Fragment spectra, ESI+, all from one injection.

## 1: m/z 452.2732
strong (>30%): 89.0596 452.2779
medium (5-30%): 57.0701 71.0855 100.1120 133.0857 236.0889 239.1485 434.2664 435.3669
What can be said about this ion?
Low-mass fragments fit 133.0857 C6H13O3+, 100.1120 C6H14N+, 89.0596 C4H9O2+, 71.0855 C5H11+, 57.0701 C4H9+. No formula scored well. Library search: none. tR 484 s.

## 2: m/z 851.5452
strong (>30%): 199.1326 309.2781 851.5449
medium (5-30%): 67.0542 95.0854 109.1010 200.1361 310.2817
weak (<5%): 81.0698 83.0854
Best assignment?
Low-mass fragments fit 109.1010 C8H13+, 95.0854 C7H11+, 81.0698 C6H9+, 67.0542 C5H7+. No formula scored well. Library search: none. tR 556 s.

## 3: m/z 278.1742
strong (>30%): 278.1747 [precursor]
medium (5-30%): 81.0698 [C6H9+] 95.0854 [C7H11+] 140.0340 [C6H6NO3+] 154.0497 [C7H8NO3+]
weak (<5%): 67.0543 [C5H7+] 97.1011 [C7H13+] 109.1011 [C8H13+] 182.0810 [C9H12NO3+] 208.0967 [C11H14NO3+]
Annotation?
Ion C16H24NO3+, likely [M+H]+ of C16H23NO3; structure open. Estimated probability 0.89. tR 472 s.
Chance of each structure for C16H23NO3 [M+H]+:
  Cordypyridone B, C=CC1(C)CC(C)CC(C)C1c1c(O)ccn(O)c1=O: 33%
  CC1CC(C)C2c3c(ccn(O)c3=O)OC(C)C2(C)C1: 16%
  C=CCC1CC(C)CC(C)C1c1c(O)ccn(O)c1=O: 12%
  Hypocrellutin A, CC1CC(C)C2c3c(ccn(O)c3=O)OC(C)(C1)C2C: 10%
  something else: 29%

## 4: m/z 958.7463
strong (>30%): 307.2626 [C20H35O2+] 309.2782 [C20H37O2+]
medium (5-30%): 67.0543 [C5H7+] 69.0698 [C5H9+] 81.0698 [C6H9+] 95.0854 [C7H11+] 109.1010 [C8H13+] 310.2815 958.7518 [precursor]
weak (<5%): 83.0854 [C6H11+]
What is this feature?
Ion formula probably C59H101NNaO7+. Another ion of the same compound would help confirm this. Estimated probability 0.61. tR 695 s.

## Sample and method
Sample origin: Alternaria
Mass spectrometer: Q Exactive
Sample: extract: ethyl acetate; material: fungal culture extract; time: 3 weeks; method: C18 reverse phase, positive ESI, Q Exactive
Data set: Chemical and Genetic Fungal Diversity
